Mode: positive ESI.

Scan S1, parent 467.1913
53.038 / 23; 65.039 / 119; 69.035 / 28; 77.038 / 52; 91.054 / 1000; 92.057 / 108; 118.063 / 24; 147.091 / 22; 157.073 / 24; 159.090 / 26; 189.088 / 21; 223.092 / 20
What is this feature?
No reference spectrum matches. Ranked ion formulas (unconfirmed): C24H27N4O6+, score 0.09. By mass alone: 77.038 C6H5+, 65.039 C5H5+. RT = 94 s

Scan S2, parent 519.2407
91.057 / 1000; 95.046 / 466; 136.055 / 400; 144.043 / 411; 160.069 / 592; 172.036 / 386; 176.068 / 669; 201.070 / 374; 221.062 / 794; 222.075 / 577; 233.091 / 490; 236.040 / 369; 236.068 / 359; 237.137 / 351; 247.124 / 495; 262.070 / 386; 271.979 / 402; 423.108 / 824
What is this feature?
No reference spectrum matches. No confident formula. RT = 95 s

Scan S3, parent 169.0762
50.015 / 107; 51.022 / 325 C4H3+ (C7H6N2 lost); 55.006 / 85; 63.023 / 1000 C5H3+ (C6H6N2 lost); 64.029 / 71; 65.038 / 463 C5H5+ (C6H4N2 lost); 74.014 / 206; 75.022 / 287; 77.037 / 147 C6H5+ (C5H4N2 lost); 87.024 / 164; 88.029 / 334; 89.038 / 874 C7H5+ (C4H4N2 lost); 90.043 / 157; 91.056 / 172; 111.014 / 80; 114.041 / 189; 115.056 / 284; 140.049 / 178 C10H6N+ (CH3N lost)
What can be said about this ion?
Tentatively Norharman, c1ccc2c(c1)[nH]c1cnccc12 (C11H8N2, [M+H]+). RT = 95 s.
Structure candidates for C11H8N2 [M+H]+, most likely first: Norharman, c1ccc2c(c1)[nH]c1cnccc12 0.53; C1=Cc2c[nH]c3cccc(c23)C=N1 0.04; something else 0.43

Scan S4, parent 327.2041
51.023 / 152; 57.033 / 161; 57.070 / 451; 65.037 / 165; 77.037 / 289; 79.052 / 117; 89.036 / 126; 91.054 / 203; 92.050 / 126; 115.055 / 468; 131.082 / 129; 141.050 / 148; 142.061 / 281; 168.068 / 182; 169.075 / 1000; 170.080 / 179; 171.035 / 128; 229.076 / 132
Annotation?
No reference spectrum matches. No confident formula. By mass alone: 92.050 C6H6N+, 57.070 C4H9+, 57.033 C3H5O+. RT = 97 s

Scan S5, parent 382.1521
55.040 / 55; 57.045 / 165 C2H5N2+; 77.051 / 56; 91.072 / 87; 103.071 / 110; 107.055 / 186; 117.077 / 60; 123.110 / 77; 130.091 / 111; 134.072 / 1000; 135.073 / 56; 140.053 / 51 C7H10NS+; 145.102 / 68 C11H13+; 167.056 / 94 C6H7N4O2+; 169.107 / 52 C7H13N4O+; 179.089 / 65 C11H15S+; 182.083 / 221; 250.132 / 51 C8H20N5O2S+ (C8H4O2 lost)
What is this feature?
Tentatively CSc1nc(NCC=C(C)C)c2ncn(C3OC(CO)C(O)C3O)c2n1 (C16H23N5O4S, [M+H]+). Likely class: Purine nucleosides. This scan alone may not settle the call. RT = 98 s.
Structure candidates for C16H23N5O4S [M+H]+, most likely first: CSc1nc(NCC=C(C)C)c2ncn(C3OC(CO)C(O)C3O)c2n1 0.58; something else 0.42

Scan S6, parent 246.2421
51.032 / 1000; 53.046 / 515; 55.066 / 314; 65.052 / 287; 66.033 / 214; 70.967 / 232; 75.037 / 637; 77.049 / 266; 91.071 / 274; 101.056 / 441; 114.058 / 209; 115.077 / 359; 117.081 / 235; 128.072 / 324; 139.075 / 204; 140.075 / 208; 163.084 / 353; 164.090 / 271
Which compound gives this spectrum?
Ion formula probably C14H32NO2+. This scan alone may not settle the call. Much of the strong signal is not assigned to this ion. RT = 98 s

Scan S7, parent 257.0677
53.040 / 253 C4H5+; 65.038 / 1000 C5H5+ (C10H5N2NaO lost); 72.939 / 241; 74.012 / 239; 77.037 / 774; 88.063 / 208; 103.038 / 337; 104.047 / 330; 116.033 / 239; 116.057 / 338; 119.060 / 242 C7H7N2+ (C8H3NaO lost); 125.040 / 201; 126.050 / 250; 127.054 / 268 C10H7+ (C5H3N2NaO lost); 128.048 / 344; 130.064 / 225 C9H8N+ (C6H2NNaO lost); 146.005 / 284; 175.049 / 204
What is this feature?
Ion C15H10N2NaO+, likely [M+Na]+ of C15H10N2O; structure open. Another ion of the same compound would help confirm this. RT = 99 s

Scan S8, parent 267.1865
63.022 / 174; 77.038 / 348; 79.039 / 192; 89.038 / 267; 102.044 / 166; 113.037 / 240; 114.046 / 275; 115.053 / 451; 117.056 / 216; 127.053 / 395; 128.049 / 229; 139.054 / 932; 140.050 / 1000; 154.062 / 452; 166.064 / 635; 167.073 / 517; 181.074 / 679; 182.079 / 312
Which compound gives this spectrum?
Reads as calcium adduct ion (CaC14H29NO+). RT = 100 s

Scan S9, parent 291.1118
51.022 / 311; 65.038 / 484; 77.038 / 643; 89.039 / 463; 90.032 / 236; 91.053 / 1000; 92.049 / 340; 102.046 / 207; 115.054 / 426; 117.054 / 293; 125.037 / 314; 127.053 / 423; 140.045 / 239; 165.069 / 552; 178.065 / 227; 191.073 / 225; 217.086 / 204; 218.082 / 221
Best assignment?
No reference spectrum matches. No confident formula. By mass alone: 115.054 C9H7+, 89.039 C7H5+, 77.038 C6H5+. RT = 101 s

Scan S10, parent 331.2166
91.055 / 134 C7H7+; 115.051 / 340; 130.064 / 152 C9H8N+; 143.070 / 141; 144.081 / 334 C10H10N+ (C13H17N lost); 156.078 / 125; 157.087 / 198; 158.095 / 1000 C11H12N+ (C12H15N lost); 170.096 / 185 C12H12N+ (C11H15N lost); 171.104 / 402; 184.108 / 195; 209.115 / 114; 243.103 / 126; 258.126 / 208 C19H16N+ (C4H11N lost); 284.133 / 126; 285.138 / 514; 299.153 / 852; 300.155 / 151
What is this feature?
Tentatively CN1C(=CC2=[N+](C)c3ccccc3C2(C)C)C(C)(C)c2ccccc21 (C23H27N2, [M]+). RT = 105 s.
Structure candidates for C23H27N2 [M]+, most likely first: CN1C(=CC2=[N+](C)c3ccccc3C2(C)C)C(C)(C)c2ccccc21 0.58; something else 0.42

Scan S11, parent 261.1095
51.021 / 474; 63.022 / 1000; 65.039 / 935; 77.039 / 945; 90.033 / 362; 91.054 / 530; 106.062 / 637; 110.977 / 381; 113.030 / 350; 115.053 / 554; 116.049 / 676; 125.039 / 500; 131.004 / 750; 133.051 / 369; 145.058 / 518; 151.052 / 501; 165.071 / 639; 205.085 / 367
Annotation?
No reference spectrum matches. No confident formula. Mass differences fit C6H10O4 to 115.053. By mass alone: 91.054 C7H7+, 77.039 C6H5+, 65.039 C5H5+. RT = 107 s

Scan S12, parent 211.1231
51.023 / 409 C4H3+ (C10H12N2 lost); 65.037 / 485 C5H5+ (C9H10N2 lost); 66.045 / 123; 66.052 / 117; 75.021 / 137; 77.038 / 1000 C6H5+ (C8H10N2 lost); 89.038 / 225 C7H5+ (C7H10N2 lost); 91.054 / 425 C7H7+ (C7H8N2 lost); 102.044 / 110; 114.030 / 106; 115.053 / 377 C9H7+ (C5H8N2 lost); 116.047 / 143; 128.061 / 236; 139.054 / 425 C11H7+ (C3H8N2 lost); 140.055 / 284; 154.067 / 157; 166.064 / 169 C12H8N+ (C2H7N lost); 167.072 / 305
Annotation?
Ion C14H15N2+, likely [M+H]+ of C14H14N2; structure open. RT = 107 s.
Structure candidates for C14H14N2 [M+H]+, most likely first: N,N-diphenylaziridin-1-amine, c1ccc(N(c2ccccc2)N2CC2)cc1 0.07; 2-ethenyl-1,1-diphenylhydrazine, C=CNN(c1ccccc1)c1ccccc1 0.05; something else 0.88

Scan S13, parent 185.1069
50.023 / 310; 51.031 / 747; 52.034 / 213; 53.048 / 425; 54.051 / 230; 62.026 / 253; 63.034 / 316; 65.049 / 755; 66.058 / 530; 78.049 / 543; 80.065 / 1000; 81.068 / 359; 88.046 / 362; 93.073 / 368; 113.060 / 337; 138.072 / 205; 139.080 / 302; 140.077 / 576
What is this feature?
Composition C12H13N2+; not identified further. This scan alone may not settle the call. Much of the strong signal is not assigned to this ion. RT = 109 s

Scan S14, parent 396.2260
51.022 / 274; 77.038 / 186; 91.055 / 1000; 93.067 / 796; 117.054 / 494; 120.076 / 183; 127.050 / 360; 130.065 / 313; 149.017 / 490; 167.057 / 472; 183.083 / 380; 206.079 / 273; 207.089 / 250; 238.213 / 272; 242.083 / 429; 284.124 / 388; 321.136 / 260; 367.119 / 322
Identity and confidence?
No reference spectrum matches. Ranked ion formulas (unconfirmed): C23H30N3O3+, score 0.34. By mass alone: 117.054 C5H9O3+. RT = 110 s

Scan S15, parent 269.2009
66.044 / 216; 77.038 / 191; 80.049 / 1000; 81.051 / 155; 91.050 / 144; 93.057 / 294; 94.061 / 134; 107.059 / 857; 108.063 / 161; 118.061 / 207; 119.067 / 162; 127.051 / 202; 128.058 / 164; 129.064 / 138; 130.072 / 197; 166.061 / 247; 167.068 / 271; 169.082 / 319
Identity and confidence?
Composition C18H25N2+; not identified further. This scan alone may not settle the call. Much of the strong signal is not assigned to this ion. RT = 110 s

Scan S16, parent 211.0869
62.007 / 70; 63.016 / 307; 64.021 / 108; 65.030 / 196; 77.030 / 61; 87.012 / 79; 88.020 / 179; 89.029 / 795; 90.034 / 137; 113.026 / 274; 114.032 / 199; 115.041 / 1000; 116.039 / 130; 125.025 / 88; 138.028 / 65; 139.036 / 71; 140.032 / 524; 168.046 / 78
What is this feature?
Ion formula probably C13H11N2O+. This scan alone may not settle the call. Much of the strong signal is not assigned to this ion. RT = 114 s

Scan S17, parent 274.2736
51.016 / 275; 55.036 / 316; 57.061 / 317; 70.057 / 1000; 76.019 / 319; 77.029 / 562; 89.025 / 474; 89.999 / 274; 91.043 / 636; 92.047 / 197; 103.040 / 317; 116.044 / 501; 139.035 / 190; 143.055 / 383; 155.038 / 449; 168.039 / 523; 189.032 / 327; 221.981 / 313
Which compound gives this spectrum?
Ion formula probably C16H36NO2+. This scan alone may not settle the call. Much of the strong signal is not assigned to this ion. RT = 115 s

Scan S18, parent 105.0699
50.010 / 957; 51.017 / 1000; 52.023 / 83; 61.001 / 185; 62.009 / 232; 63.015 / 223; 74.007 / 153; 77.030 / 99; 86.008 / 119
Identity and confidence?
Composition C8H9+; not identified further. Much of the strong signal is not assigned to this ion. RT = 116 s

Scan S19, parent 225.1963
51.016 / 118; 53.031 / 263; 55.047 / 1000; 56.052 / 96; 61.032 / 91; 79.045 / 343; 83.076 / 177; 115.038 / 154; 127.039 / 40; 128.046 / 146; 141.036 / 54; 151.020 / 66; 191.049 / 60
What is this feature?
Ion formula probably C13H25N2O+. This scan alone may not settle the call. Much of the strong signal is not assigned to this ion. RT = 119 s

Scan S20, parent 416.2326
57.069 / 162 C4H9+; 65.037 / 486 C5H5+; 79.052 / 172; 91.054 / 383 C7H7+; 92.050 / 1000 C6H6N+; 93.054 / 147; 104.060 / 182; 105.068 / 130 C8H9+; 107.059 / 129 C6H7N2+; 119.085 / 354 C9H11+; 120.042 / 497; 120.089 / 334; 166.065 / 266 C12H8N+; 167.072 / 740; 168.078 / 460; 169.090 / 229; 183.088 / 208; 184.097 / 189
Identity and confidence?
Ion C26H30N3O2+, likely [M+H]+ of C26H29N3O2; structure open. RT = 131 s

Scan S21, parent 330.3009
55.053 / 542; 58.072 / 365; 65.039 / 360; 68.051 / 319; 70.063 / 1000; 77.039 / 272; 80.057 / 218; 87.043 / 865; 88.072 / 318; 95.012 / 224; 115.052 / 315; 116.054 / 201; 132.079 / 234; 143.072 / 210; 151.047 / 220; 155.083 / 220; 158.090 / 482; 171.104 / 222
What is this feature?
Ion formula probably C19H40NO3+. This scan alone may not settle the call. RT = 133 s

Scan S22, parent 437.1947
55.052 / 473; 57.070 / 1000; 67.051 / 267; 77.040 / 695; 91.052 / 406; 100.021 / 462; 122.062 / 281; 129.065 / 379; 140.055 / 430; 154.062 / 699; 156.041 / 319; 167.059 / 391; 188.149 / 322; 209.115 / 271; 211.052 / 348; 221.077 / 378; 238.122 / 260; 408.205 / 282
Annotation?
Ion formula probably C24H30NaO6+. This scan alone may not settle the call. Much of the strong signal is not assigned to this ion. RT = 134 s

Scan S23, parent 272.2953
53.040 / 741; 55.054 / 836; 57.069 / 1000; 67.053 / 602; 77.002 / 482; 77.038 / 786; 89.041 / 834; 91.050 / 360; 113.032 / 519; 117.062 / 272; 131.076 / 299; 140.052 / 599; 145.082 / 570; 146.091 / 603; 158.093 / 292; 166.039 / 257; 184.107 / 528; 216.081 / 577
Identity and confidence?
Ion formula probably C17H38NO+. This scan alone may not settle the call. Much of the strong signal is not assigned to this ion. RT = 136 s

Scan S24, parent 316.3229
53.039 / 170 C4H5+; 55.054 / 265 C4H7+; 56.058 / 147; 57.071 / 1000 C4H9+; 58.030 / 97 C2H4NO+; 67.054 / 102 C5H7+; 68.049 / 321 C4H6N+; 69.070 / 190 C5H9+; 70.065 / 980 C4H8N+; 71.067 / 74; 83.086 / 76 C6H11+; 88.072 / 131; 89.077 / 74; 128.049 / 60; 228.145 / 56
Identity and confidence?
Tentatively 2-[2-hydroxyethyl(pentadecyl)amino]ethanol, CCCCCCCCCCCCCCCN(CCO)CCO or a related isomer (C19H41NO2, [M+H]+). Likely class: Organonitrogen compounds. RT = 138 s.
Structure candidates for C19H41NO2 [M+H]+, most likely first: 2-[2-hydroxyethyl(pentadecyl)amino]ethanol, CCCCCCCCCCCCCCCN(CCO)CCO 0.53; something else 0.47

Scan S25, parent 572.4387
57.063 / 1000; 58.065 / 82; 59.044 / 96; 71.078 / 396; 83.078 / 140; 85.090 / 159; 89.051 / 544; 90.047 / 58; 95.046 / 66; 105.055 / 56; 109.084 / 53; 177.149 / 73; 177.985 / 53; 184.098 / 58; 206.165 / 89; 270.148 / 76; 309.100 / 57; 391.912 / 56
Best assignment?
Composition C28H62NO10+; not identified further. This scan alone may not settle the call. Much of the strong signal is not assigned to this ion. RT = 139 s

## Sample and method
Organism: Antarctic bacteria
Instrument: Agilent QTOF
Study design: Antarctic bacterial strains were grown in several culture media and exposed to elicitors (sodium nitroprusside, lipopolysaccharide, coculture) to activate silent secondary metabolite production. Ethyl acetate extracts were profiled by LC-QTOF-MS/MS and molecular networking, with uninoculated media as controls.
Medium: M2
Title: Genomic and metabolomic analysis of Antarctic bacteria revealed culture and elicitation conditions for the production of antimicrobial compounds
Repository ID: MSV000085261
